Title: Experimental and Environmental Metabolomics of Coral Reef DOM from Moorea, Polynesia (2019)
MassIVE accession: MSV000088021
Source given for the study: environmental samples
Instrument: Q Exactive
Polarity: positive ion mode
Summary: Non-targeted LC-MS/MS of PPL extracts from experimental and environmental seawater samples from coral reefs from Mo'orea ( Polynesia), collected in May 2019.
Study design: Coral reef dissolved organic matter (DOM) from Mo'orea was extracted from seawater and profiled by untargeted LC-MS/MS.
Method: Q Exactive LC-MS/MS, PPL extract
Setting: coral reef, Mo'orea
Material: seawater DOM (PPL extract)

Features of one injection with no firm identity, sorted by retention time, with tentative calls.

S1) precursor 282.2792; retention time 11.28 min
strong (>30%): 282.279 [precursor] 97.101 [C7H13+ (loss of C11H23NO)] 83.086 [C6H11+ (loss of C12H25NO)] 247.242 [C18H31+ (loss of H2O + NH3)] 95.086 [C7H11+ (loss of C11H25NO)] 265.253 [C18H33O+ (loss of NH3)] 81.070 [C6H9+] 135.117 [C10H15+ (loss of C8H21NO)]
medium (5-30%): 121.101 [C9H13+ (loss of C9H23NO)] 111.117 [C8H15+ (loss of C10H21NO)] 149.133 [C11H17+ (loss of C7H19NO)] 109.101 [C8H13+ (loss of C10H23NO)] 114.091 [C6H12NO+ (loss of C12H24)] 100.076 [C5H10NO+ (loss of C13H26)]
Annotation?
Tentatively the lipid FA 18:1 amide (C18H35NO, [M+H]+).

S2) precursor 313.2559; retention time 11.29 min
strong (>30%): 313.256 [precursor]
medium (5-30%): 95.086 [C7H11+] 109.101 [C8H13+] 83.086 [C6H11+] 97.101 [C7H13+] 81.070 [C6H9+] 123.117 [C9H15+ (loss of C10H22OS)] 111.117 [C8H15+]
weak (<5%): 77.006 [C2H5OS+] 137.132 [C10H17+ (loss of C9H20OS)] 175.115 [C9H19OS+ (loss of C10H18)] 91.021 [C3H7OS+] 151.149 [C11H19+ (loss of C8H18OS)] 125.133 [C9H17+ (loss of C10H20OS)]
Identity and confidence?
Tentative composition C19H37OS+.

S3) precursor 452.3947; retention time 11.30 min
strong (>30%): 89.060 85.101 [C6H13+] 151.097 [C6H15O4+] 103.075 [C5H11O2+]
medium (5-30%): 133.086 243.232 [C15H31O2+] 301.274 117.091 [C6H13O2+] 435.368 [C24H51O6+ (loss of NH3)] 87.081 [C5H11O+] 319.285 [C18H39O4+ (loss of C6H15NO2)] 97.101 [C7H13+] 99.117 [C7H15+] 257.248
Best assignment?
Tentatively CCCCCCCCCCCCCCOCCOCCOCCOCCOCCO or a related isomer (C24H50O6, [M+NH4]+).

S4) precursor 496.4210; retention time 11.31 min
strong (>30%): 89.060 85.101 [C6H13+]
medium (5-30%): 257.248 [C16H33O2+] 131.107 [C7H15O2+] 97.101 [C7H13+] 301.274 87.044 [C4H7O2+] 177.112 111.117 [C8H15+] 133.086 479.395 [C26H55O7+ (loss of NH3)] 117.091 [C6H13O2+]
weak (<5%): 213.221 [C14H29O+] 315.290
Annotation?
Tentatively 3,6,9,12,15,18-Hexaoxadotriacontan-1-ol, CCCCCCCCCCCCCCOCCOCCOCCOCCOCCOCCO or a related isomer (C26H54O7, [M+NH4]+).
Possible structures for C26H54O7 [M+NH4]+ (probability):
- 3,6,9,12,15,18-Hexaoxadotriacontan-1-ol, CCCCCCCCCCCCCCOCCOCCOCCOCCOCCOCCO: 0.29
- CCCCCCCCCCCCOCCOCCOCCOCCOCC(C)OCC(C)O (in silico): 0.04
- not listed: 0.67

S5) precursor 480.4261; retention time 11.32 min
strong (>30%): 89.060 85.101 [C6H13+] 301.274 435.369 [C24H51O6+ (loss of C2H7N)]
medium (5-30%): 97.101 [C7H13+] 257.248 [C16H33O2+] 213.221 [C14H29O+] 111.117 [C8H15+] 133.086 117.091 [C6H13O2+] 480.425 [precursor] 99.117 [C7H15+] 103.075 [C5H11O2+] 87.044 [C4H7O2+]
Best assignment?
Tentatively CCCCCCCCOCCOCCOCCOCCOCCOCCCCCCCC or a related isomer (C26H54O6, [M+NH4]+).

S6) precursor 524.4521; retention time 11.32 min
strong (>30%): 89.060 269.247 [C17H33O2+] 85.101 [C6H13+] 257.247 [C16H33O2+]
medium (5-30%): 133.086 301.274 524.454 [precursor] 479.394 [C26H55O7+ (loss of C2H7N)] 283.176 [C12H27O7+] 97.101 [C7H13+] 111.117 [C8H15+] 131.107 [C7H15O2+] 87.044 [C4H7O2+] 213.222 [C14H29O+]
Annotation?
Likely formula C28H58O7 ([M+NH4]+, ion C28H62NO7+).
Possible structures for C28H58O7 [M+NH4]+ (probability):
- CCCCCCCCCCCCOCCOCCOCCOCCOCCOCCOCCCC: 0.18
- not listed: 0.82

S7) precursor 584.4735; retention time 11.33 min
strong (>30%): 89.060 [C4H9O2+] 133.086 [C6H13O3+] 371.228 [C16H35O9+]
medium (5-30%): 177.112 [C8H17O4+]
weak (<5%): 87.044 [C4H7O2+] 283.176
Which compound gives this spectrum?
Tentatively CCCCCCCCCCCCCCOCCOCCOCCOCCOCCOCCOCCOCCO or a related isomer (C30H62O9, [M+NH4]+).
Possible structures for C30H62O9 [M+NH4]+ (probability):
- CCCCCCCCCCCCCCOCCOCCOCCOCCOCCOCCOCCOCCO: 0.60
- not listed: 0.40

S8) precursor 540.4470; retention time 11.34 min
strong (>30%): 89.060 133.086 327.202 [C14H31O8+]
medium (5-30%): 177.112
weak (<5%): 85.101 [C6H13+] 239.149 [C10H23O6+] 283.175 221.138
Identity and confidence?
Tentatively CCCCCCCCCCCCCCOCCOCCOCCOCCOCCOCCOCCO or a related isomer (C28H58O8, [M+NH4]+). Class: Organooxygen compounds.
Possible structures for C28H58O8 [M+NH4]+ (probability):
- CCCCCCCCCCCCCCOCCOCCOCCOCCOCCOCCOCCO: 0.60
- not listed: 0.40

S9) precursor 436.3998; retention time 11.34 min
strong (>30%): 89.060 391.342 [C22H47O5+ (loss of C2H7N)]
medium (5-30%): 85.101 [C6H13+] 195.123 [C8H19O5+] 131.107 [C7H15O2+] 257.248 315.290 107.070 [C4H11O3+] 87.044 [C4H7O2+] 436.401 [precursor] 133.086 147.102 [C7H15O3+]
weak (<5%): 97.101 [C7H13+] 275.259 [C16H35O3+ (loss of C8H19NO2)]
Annotation?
Tentatively 2-[2-[2-(2-hexadecoxyethoxy)ethoxy]ethoxy]ethanol, CCCCCCCCCCCCCCCCOCCOCCOCCOCCO or a related isomer (C24H50O5, [M+NH4]+).
Possible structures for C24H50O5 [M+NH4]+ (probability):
- 2-[2-[2-(2-hexadecoxyethoxy)ethoxy]ethoxy]ethanol, CCCCCCCCCCCCCCCCOCCOCCOCCOCCO: 0.61
- not listed: 0.39

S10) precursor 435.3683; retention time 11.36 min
strong (>30%): 89.060 85.101 [C6H13+] 154.123
medium (5-30%): 171.149 131.107 [C7H15O2+] 97.101 [C7H13+] 103.075 [C5H11O2+] 87.044 [C4H7O2+] 133.086 111.117 [C8H15+] 87.081 [C5H11O+] 257.247 [C16H33O2+ (loss of C8H18O4)] 99.117 [C7H15+]
weak (<5%): 109.101 [C8H13+]
Annotation?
Tentative composition C24H51O6+.

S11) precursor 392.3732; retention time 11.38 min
strong (>30%): 89.060
medium (5-30%): 85.101 [C6H13+] 90.063 103.075 [C5H11O2+] 131.107 [C7H15O2+] 86.105 151.097 [C6H15O4+] 87.044 [C4H7O2+] 347.316 [C20H43O4+ (loss of C2H7N)] 347.242 117.091 [C6H13O2+] 97.101 [C7H13+]
weak (<5%): 258.251 132.110
Identity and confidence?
Likely formula C22H46O4 ([M+NH4]+, ion C22H50NO4+).

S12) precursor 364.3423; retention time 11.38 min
strong (>30%): 151.097 [C6H15O4+] 89.060 117.091 [C6H13O2+] 103.075 [C5H11O2+] 85.101 [C6H13+]
medium (5-30%): 347.316 [C20H43O4+ (loss of NH3)] 133.086 271.264 [C17H35O2+ (loss of C3H11NO2)] 145.122 [C8H17O2+] 97.101 [C7H13+] 161.117 [C8H17O3+] 111.117 [C8H15+] 179.128 [C8H19O4+ (loss of C12H27N)] 107.070 [C4H11O3+]
What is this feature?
Likely formula C20H42O4 ([M+NH4]+, ion C20H46NO4+).
Possible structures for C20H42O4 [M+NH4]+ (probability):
- 2-[2-(2-tetradecoxyethoxy)ethoxy]ethanol, CCCCCCCCCCCCCCOCCOCCOCCO: 0.10
- CCCCCCCCCCCCOCCOCC(C)OCC(C)O (in silico): 0.06
- not listed: 0.84

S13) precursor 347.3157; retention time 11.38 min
strong (>30%): 85.101 [C6H13+] 103.075 [C5H11O2+] 117.091 [C6H13O2+] 89.060 297.258 151.096 [C6H15O4+ (loss of C14H28)]
medium (5-30%): 97.101 [C7H13+] 87.080 [C5H11O+] 111.117 [C8H15+] 161.133 [C12H17+ (loss of C8H26O4)] 109.101 [C8H13+] 83.086 [C6H11+] 135.117 [C10H15+] 145.101
What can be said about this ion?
Likely formula C20H42O4 ([M+H]+, ion C20H43O4+).

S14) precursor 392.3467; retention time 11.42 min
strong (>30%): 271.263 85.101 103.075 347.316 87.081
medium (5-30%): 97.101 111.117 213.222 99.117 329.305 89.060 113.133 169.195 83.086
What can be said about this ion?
Fragments with one fitting formula: 169.195 C12H25+, 113.133 C8H17+, 111.117 C8H15+, 103.075 C5H11O2+, 99.117 C7H15+, 97.101 C7H13+, 89.060 C4H9O2+, 87.081 C5H11O+, 85.101 C6H13+, 83.086 C6H11+.

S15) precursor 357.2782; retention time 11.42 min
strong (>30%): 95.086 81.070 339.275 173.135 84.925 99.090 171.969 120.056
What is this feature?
The ion is C24H37O2+. A better scan would help confirm this.
